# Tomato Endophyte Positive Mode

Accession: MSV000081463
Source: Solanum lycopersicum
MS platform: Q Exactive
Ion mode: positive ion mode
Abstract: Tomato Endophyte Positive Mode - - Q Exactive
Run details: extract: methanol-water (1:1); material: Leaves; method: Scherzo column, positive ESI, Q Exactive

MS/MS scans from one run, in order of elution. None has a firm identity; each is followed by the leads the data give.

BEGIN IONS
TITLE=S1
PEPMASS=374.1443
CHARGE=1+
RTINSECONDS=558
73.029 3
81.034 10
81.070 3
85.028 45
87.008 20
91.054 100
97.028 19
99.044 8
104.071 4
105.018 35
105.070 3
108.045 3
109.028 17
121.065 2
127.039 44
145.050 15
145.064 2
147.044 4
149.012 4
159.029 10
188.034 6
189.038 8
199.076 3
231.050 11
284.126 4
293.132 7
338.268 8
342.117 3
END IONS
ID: [M+NH4]+ of C16H20O9; a weak lead is O=C(O)CC(=O)OCC1OC(OCc2ccccc2)C(O)C(O)C1O or something close to it. Class: Organooxygen compounds. (p = 0.55).
Candidates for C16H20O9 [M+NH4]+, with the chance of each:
- 0.55 O=C(O)CC(=O)OCC1OC(OCc2ccccc2)C(O)C(O)C1O
- 0.45 not listed
Peak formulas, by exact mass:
- 81.034 C5H5O+
- 85.028 C4H5O2+
- 87.008 C3H3O3+
- 91.054 C7H7+
- 97.028 C5H5O2+
- 99.044 C5H7O2+
- 105.018 C3H5O4+
- 109.028 C6H5O2+
- 127.039 C6H7O3+
- 145.050 C6H9O4+
- 159.029 C6H7O5+
- 188.034 C10H6NO3+
- 231.050 C9H11O7+

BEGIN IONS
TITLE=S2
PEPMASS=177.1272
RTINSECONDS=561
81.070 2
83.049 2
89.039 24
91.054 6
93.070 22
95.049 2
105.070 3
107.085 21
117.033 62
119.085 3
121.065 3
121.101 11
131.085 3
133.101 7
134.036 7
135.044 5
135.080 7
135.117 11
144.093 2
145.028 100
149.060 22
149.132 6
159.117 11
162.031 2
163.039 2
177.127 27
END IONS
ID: Ion formula C12H17O+; adduct and structure open. Some main peaks are unassigned, so the spectrum may be mixed.

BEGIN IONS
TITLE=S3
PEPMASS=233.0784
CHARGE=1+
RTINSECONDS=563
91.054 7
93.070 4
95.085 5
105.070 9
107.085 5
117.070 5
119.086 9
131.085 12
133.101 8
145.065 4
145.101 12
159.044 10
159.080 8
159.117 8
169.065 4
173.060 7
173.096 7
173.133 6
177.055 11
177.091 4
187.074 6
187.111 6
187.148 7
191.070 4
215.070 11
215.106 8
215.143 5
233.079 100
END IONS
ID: Likely formula C11H14O4 ([M+Na]+, ion C11H14NaO4+). (p = 0.83).
Peak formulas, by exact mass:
- 91.054 C7H7+
- 93.070 C7H9+
- 95.085 C7H11+
- 105.070 C8H9+
- 107.085 C8H11+
- 117.070 C9H9+
- 119.086 C9H11+
- 131.085 C10H11+
- 145.065 C10H9O+ (loss of CH5NaO3)
- 159.044 C10H7O2+ (loss of CH7NaO2)
- 159.080 C11H11O+ (loss of H3NaO3)
- 173.060 C11H9O2+ (loss of H5NaO2)
- 177.055 C10H9O3+ (loss of CH5NaO)
- 191.070 C11H11O3+ (loss of H3NaO)
- 233.079 C11H14NaO4+ (precursor)

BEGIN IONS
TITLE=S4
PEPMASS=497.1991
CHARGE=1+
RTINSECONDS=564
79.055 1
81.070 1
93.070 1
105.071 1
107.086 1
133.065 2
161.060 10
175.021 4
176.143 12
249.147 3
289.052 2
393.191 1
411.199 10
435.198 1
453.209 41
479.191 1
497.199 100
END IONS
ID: Likely formula C22H34O11 ([M+Na]+, ion C22H34NaO11+). (p = 0.85).
Peak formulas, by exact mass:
- 133.065 C9H9O+
- 161.060 C10H9O2+
- 175.021 C4H8NaO6+
- 249.147 C13H22NaO3+
- 411.199 C19H32NaO8+ (loss of C3H2O3)
- 453.209 C21H34NaO9+ (loss of CO2)
- 497.199 C22H34NaO11+ (precursor)

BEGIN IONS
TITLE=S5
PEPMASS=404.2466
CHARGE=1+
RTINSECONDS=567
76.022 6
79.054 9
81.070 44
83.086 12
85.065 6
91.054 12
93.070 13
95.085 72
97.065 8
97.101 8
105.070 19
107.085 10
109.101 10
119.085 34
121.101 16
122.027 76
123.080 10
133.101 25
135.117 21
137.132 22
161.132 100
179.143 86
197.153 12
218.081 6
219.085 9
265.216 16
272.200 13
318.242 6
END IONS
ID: Likely formula C20H37NO5S ([M+H]+, ion C20H38NO5S+). (p = 0.89).
Peak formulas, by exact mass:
- 76.022 C2H6NS+
- 79.054 C6H7+
- 81.070 C6H9+
- 83.086 C6H11+
- 85.065 C5H9O+
- 91.054 C7H7+
- 93.070 C7H9+
- 95.085 C7H11+
- 97.065 C6H9O+
- 97.101 C7H13+
- 105.070 C8H9+
- 107.085 C8H11+
- 109.101 C8H13+
- 119.085 C9H11+
- 121.101 C9H13+
- 122.027 C3H8NO2S+
- 123.080 C8H11O+
- 133.101 C10H13+
- 135.117 C10H15+
- 137.132 C10H17+
- 161.132 C12H17+
- 179.143 C12H19O+
- 197.153 C12H21O2+
- 265.216 C17H29O2+
- 272.200 C18H26NO+
- 318.242 C20H32NO2+ (loss of H6O3S)

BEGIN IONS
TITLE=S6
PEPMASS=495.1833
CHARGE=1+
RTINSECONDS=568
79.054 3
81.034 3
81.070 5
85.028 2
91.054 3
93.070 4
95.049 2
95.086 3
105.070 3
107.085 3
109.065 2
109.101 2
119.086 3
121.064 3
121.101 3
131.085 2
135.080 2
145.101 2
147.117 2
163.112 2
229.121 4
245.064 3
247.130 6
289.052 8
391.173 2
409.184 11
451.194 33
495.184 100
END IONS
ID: Ion formula probably C22H32NaO11+. (p = 0.80).
Peak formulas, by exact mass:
- 79.054 C6H7+
- 81.034 C5H5O+
- 81.070 C6H9+
- 85.028 C4H5O2+
- 91.054 C7H7+
- 93.070 C7H9+
- 95.049 C6H7O+
- 95.086 C7H11+
- 105.070 C8H9+
- 107.085 C8H11+
- 109.065 C7H9O+
- 109.101 C8H13+
- 119.086 C9H11+
- 121.064 C8H9O+
- 121.101 C9H13+
- 131.085 C10H11+
- 135.080 C9H11O+
- 145.101 C11H13+
- 147.117 C11H15+
- 163.112 C11H15O+
- 229.121 C13H18NaO2+
- 245.064 C8H14NaO7+
- 247.130 C13H20NaO3+
- 289.052 C9H14NaO9+
- 391.173 C19H28NaO7+
- 409.184 C19H30NaO8+ (loss of C3H2O3)
- 451.194 C21H32NaO9+ (loss of CO2)
- 495.184 C22H32NaO11+ (precursor)

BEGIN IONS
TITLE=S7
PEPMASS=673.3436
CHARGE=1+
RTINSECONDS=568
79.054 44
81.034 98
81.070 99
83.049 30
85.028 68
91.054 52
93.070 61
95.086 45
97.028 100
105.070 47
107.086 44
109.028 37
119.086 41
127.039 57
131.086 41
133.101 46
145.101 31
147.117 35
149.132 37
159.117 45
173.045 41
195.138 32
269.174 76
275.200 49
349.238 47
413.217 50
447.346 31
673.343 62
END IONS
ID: Ion formula probably C33H53O14+. (p = 0.81).
Peak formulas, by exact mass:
- 79.054 C6H7+
- 81.034 C5H5O+
- 81.070 C6H9+
- 83.049 C5H7O+
- 85.028 C4H5O2+
- 91.054 C7H7+
- 93.070 C7H9+
- 95.086 C7H11+
- 97.028 C5H5O2+
- 105.070 C8H9+
- 107.086 C8H11+
- 109.028 C6H5O2+
- 119.086 C9H11+
- 127.039 C6H7O3+
- 131.086 C10H11+
- 133.101 C10H13+
- 145.101 C11H13+
- 147.117 C11H15+
- 149.132 C11H17+
- 159.117 C12H15+
- 173.045 C7H9O5+
- 195.138 C12H19O2+
- 269.174 C15H25O4+
- 275.200 C18H27O2+
- 349.238 C21H33O4+
- 413.217 C21H33O8+
- 447.346 C28H47O4+
- 673.343 C33H53O14+ (precursor)

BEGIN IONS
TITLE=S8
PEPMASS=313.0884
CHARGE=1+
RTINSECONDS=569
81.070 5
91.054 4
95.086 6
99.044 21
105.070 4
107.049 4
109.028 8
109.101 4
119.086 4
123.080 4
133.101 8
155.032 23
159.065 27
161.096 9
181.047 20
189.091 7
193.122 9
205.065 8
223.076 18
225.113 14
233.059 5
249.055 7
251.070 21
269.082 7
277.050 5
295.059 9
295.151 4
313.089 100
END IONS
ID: Ion formula probably C12H18NaO8+. This scan alone may not settle the call. (p = 0.72).
Peak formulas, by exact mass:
- 81.070 C6H9+
- 91.054 C7H7+
- 95.086 C7H11+
- 99.044 C5H7O2+
- 105.070 C8H9+
- 107.049 C7H7O+
- 109.028 C6H5O2+
- 109.101 C8H13+
- 119.086 C9H11+
- 123.080 C8H11O+
- 133.101 C10H13+
- 155.032 C5H8NaO4+
- 159.065 C7H11O4+
- 161.096 C11H13O+
- 181.047 C7H10NaO4+
- 313.089 C12H18NaO8+ (precursor)

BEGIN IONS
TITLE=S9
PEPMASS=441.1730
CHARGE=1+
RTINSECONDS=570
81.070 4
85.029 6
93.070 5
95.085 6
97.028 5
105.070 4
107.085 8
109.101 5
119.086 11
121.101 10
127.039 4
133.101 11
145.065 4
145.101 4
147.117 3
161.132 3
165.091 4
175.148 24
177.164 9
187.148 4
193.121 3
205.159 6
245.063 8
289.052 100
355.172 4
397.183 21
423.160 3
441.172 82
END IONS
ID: Ion formula probably C19H30NaO10+. (p = 0.60).
Peak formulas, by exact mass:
- 85.029 C4H5O2+
- 93.070 C7H9+
- 95.085 C7H11+
- 97.028 C5H5O2+
- 105.070 C8H9+
- 107.085 C8H11+
- 109.101 C8H13+
- 119.086 C9H11+
- 121.101 C9H13+
- 133.101 C10H13+
- 165.091 C10H13O2+
- 175.148 C13H19+
- 177.164 C13H21+
- 205.159 C14H21O+
- 245.063 C8H14NaO7+
- 289.052 C9H14NaO9+
- 355.172 C16H28NaO7+ (loss of C3H2O3)
- 397.183 C18H30NaO8+ (loss of CO2)
- 441.172 C19H30NaO10+ (precursor)

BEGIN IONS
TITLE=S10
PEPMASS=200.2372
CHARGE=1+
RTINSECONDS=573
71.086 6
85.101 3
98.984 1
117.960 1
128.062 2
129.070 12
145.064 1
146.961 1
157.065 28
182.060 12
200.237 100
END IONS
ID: Ion formula probably C13H30N+.

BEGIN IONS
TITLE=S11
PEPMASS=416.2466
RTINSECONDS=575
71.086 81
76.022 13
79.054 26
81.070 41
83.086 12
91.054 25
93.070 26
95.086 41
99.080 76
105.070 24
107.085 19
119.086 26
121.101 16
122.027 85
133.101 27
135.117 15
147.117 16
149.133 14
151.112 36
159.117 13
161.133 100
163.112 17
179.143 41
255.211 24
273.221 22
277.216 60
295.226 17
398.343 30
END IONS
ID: Ion formula probably C21H38NO5S+. This scan alone may not settle the call. (p = 0.65).
Peak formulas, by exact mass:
- 71.086 C5H11+
- 76.022 C2H6NS+
- 79.054 C6H7+
- 81.070 C6H9+
- 83.086 C6H11+
- 91.054 C7H7+
- 93.070 C7H9+
- 95.086 C7H11+
- 99.080 C6H11O+
- 105.070 C8H9+
- 107.085 C8H11+
- 119.086 C9H11+
- 121.101 C9H13+
- 122.027 C3H8NO2S+
- 133.101 C10H13+
- 135.117 C10H15+
- 147.117 C11H15+
- 149.133 C11H17+
- 151.112 C10H15O+
- 159.117 C12H15+
- 161.133 C12H17+
- 163.112 C11H15O+
- 179.143 C12H19O+
- 255.211 C19H27+
- 273.221 C19H29O+
- 277.216 C18H29O2+
- 295.226 C18H31O3+

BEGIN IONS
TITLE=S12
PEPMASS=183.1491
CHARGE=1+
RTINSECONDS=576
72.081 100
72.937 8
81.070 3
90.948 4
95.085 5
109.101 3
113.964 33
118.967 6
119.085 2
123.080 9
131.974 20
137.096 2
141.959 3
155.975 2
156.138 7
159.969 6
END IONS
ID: Likely formula C10H18N2O ([M+H]+, ion C10H19N2O+). (p = 0.80).
Peak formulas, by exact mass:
- 72.081 C4H10N+
- 95.085 C7H11+ (loss of C3H8N2O)
- 123.080 C8H11O+ (loss of C2H8N2)
- 156.138 C9H18NO+ (loss of HCN)

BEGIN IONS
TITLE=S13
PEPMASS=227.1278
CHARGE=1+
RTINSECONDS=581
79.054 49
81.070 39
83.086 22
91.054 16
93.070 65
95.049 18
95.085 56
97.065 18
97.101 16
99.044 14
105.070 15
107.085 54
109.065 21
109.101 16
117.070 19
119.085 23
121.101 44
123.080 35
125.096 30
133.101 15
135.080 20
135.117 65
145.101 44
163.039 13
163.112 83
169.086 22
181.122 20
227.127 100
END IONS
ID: Ion formula C12H19O4+; adduct and structure open. This scan alone may not settle the call. (p = 0.96).
Peak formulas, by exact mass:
- 79.054 C6H7+
- 81.070 C6H9+
- 83.086 C6H11+
- 91.054 C7H7+
- 93.070 C7H9+
- 95.049 C6H7O+
- 95.085 C7H11+
- 97.065 C6H9O+
- 97.101 C7H13+
- 99.044 C5H7O2+
- 105.070 C8H9+
- 107.085 C8H11+
- 109.065 C7H9O+
- 109.101 C8H13+
- 117.070 C9H9+
- 119.085 C9H11+
- 121.101 C9H13+
- 123.080 C8H11O+
- 125.096 C8H13O+
- 133.101 C10H13+ (loss of C2H6O4)
- 135.080 C9H11O+ (loss of C3H8O3)
- 135.117 C10H15+ (loss of C2H4O4)
- 145.101 C11H13+ (loss of CH6O4)
- 163.112 C11H15O+ (loss of CH2O2 + H2O)
- 169.086 C9H13O3+ (loss of C3H6O)
- 181.122 C11H17O2+ (loss of CH2O2)
- 227.127 C12H19O4+ (precursor)

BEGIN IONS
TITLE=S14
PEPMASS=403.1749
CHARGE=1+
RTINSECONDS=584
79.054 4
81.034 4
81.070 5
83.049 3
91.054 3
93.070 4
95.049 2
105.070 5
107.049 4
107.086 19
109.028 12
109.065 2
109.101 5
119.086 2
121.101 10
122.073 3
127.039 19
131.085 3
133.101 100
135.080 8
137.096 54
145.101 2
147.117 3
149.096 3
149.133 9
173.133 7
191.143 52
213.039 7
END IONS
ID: Likely formula C22H26O7 ([M+H]+, ion C22H27O7+). (p = 0.81).
Peak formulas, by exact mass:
- 81.070 C6H9+
- 105.070 C8H9+
- 107.086 C8H11+
- 109.028 C6H5O2+
- 109.101 C8H13+
- 121.101 C9H13+
- 127.039 C6H7O3+
- 133.101 C10H13+
- 135.080 C9H11O+
- 137.096 C9H13O+
- 149.133 C11H17+
- 173.133 C13H17+
- 191.143 C13H19O+
- 213.039 C9H9O6+

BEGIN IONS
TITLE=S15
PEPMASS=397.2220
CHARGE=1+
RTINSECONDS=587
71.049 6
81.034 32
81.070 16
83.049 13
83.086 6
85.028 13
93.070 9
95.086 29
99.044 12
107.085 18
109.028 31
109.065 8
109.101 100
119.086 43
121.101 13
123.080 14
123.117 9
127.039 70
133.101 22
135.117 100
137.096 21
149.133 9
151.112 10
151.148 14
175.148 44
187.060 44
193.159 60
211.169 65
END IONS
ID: Likely formula C21H32O7 ([M+H]+, ion C21H33O7+). (p = 0.78).
Peak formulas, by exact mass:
- 71.049 C4H7O+
- 81.034 C5H5O+
- 81.070 C6H9+
- 83.049 C5H7O+
- 83.086 C6H11+
- 85.028 C4H5O2+
- 93.070 C7H9+
- 95.086 C7H11+
- 99.044 C5H7O2+
- 107.085 C8H11+
- 109.028 C6H5O2+
- 109.065 C7H9O+
- 109.101 C8H13+
- 119.086 C9H11+
- 121.101 C9H13+
- 123.080 C8H11O+
- 123.117 C9H15+
- 127.039 C6H7O3+
- 133.101 C10H13+
- 135.117 C10H15+
- 137.096 C9H13O+
- 149.133 C11H17+
- 151.112 C10H15O+
- 151.148 C11H19+
- 175.148 C13H19+
- 187.060 C8H11O5+
- 193.159 C13H21O+
- 211.169 C13H23O2+

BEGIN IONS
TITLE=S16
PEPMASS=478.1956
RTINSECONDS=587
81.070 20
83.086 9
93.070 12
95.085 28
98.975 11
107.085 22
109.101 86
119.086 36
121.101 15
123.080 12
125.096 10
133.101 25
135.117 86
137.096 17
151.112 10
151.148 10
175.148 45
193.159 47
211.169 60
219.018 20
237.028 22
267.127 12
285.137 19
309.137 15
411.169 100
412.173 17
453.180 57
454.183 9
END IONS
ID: By mass alone: 151.148 C11H19+, 151.112 C10H15O+, 137.096 C9H13O+, 135.117 C10H15+, 133.101 C10H13+, 125.096 C8H13O+, 123.080 C8H11O+, 121.101 C9H13+, 119.086 C9H11+, 109.101 C8H13+, 107.085 C8H11+, 95.085 C7H11+, 93.070 C7H9+, 83.086 C6H11+, 81.070 C6H9+.

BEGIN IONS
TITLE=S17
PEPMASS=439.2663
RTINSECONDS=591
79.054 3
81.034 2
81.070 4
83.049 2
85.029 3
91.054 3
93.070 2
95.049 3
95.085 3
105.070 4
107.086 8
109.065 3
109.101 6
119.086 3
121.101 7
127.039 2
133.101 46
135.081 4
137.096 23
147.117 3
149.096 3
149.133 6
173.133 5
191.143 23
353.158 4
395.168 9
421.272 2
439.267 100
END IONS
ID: Tentative formulas, best first: C22H40NaO7+, score 0.20. By mass alone: 173.133 C13H17+, 149.133 C11H17+, 149.096 C10H13O+, 147.117 C11H15+, 137.096 C9H13O+, 135.081 C9H11O+, 133.101 C10H13+, 121.101 C9H13+, 119.086 C9H11+, 109.101 C8H13+, 109.065 C7H9O+, 107.086 C8H11+, 105.070 C8H9+, 95.085 C7H11+, 95.049 C6H7O+, 93.070 C7H9+, 91.054 C7H7+, 85.029 C4H5O2+, 81.070 C6H9+, 79.054 C6H7+.

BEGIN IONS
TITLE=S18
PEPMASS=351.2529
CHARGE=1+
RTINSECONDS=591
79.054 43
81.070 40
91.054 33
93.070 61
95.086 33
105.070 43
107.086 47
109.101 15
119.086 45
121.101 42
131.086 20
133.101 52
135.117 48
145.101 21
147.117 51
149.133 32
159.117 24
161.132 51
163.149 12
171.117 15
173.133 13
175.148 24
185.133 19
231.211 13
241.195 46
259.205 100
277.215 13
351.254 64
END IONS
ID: Likely formula C21H34O4 ([M+H]+, ion C21H35O4+). (p = 0.93).
Peak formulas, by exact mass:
- 79.054 C6H7+
- 81.070 C6H9+
- 91.054 C7H7+
- 93.070 C7H9+
- 95.086 C7H11+
- 105.070 C8H9+
- 107.086 C8H11+
- 109.101 C8H13+
- 119.086 C9H11+
- 121.101 C9H13+
- 131.086 C10H11+
- 133.101 C10H13+
- 135.117 C10H15+
- 145.101 C11H13+
- 147.117 C11H15+
- 149.133 C11H17+
- 159.117 C12H15+
- 161.132 C12H17+
- 163.149 C12H19+
- 171.117 C13H15+
- 173.133 C13H17+
- 175.148 C13H19+
- 185.133 C14H17+
- 231.211 C17H27+
- 241.195 C18H25+
- 259.205 C18H27O+ (loss of C3H8O3)
- 277.215 C18H29O2+ (loss of C3H6O2)
- 351.254 C21H35O4+ (precursor)

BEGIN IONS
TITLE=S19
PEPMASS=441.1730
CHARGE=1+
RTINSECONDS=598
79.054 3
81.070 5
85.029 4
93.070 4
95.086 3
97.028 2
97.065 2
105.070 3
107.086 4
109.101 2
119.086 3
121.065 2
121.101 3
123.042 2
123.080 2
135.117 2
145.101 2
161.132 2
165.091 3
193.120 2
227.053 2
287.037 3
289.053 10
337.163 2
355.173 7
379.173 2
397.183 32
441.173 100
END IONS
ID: Ion formula probably C19H30NaO10+. (p = 0.55).
Peak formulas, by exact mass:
- 79.054 C6H7+
- 81.070 C6H9+
- 85.029 C4H5O2+
- 93.070 C7H9+
- 95.086 C7H11+
- 97.028 C5H5O2+
- 97.065 C6H9O+
- 105.070 C8H9+
- 107.086 C8H11+
- 109.101 C8H13+
- 119.086 C9H11+
- 121.065 C8H9O+
- 121.101 C9H13+
- 123.042 C5H8NaO2+
- 123.080 C8H11O+
- 135.117 C10H15+
- 145.101 C11H13+
- 161.132 C12H17+
- 165.091 C10H13O2+
- 193.120 C10H18NaO2+
- 227.053 C8H12NaO6+
- 287.037 C9H12NaO9+
- 289.053 C9H14NaO9+
- 337.163 C16H26NaO6+
- 355.173 C16H28NaO7+ (loss of C3H2O3)
- 379.173 C18H28NaO7+ (loss of CH2O3)
- 397.183 C18H30NaO8+ (loss of CO2)
- 441.173 C19H30NaO10+ (precursor)
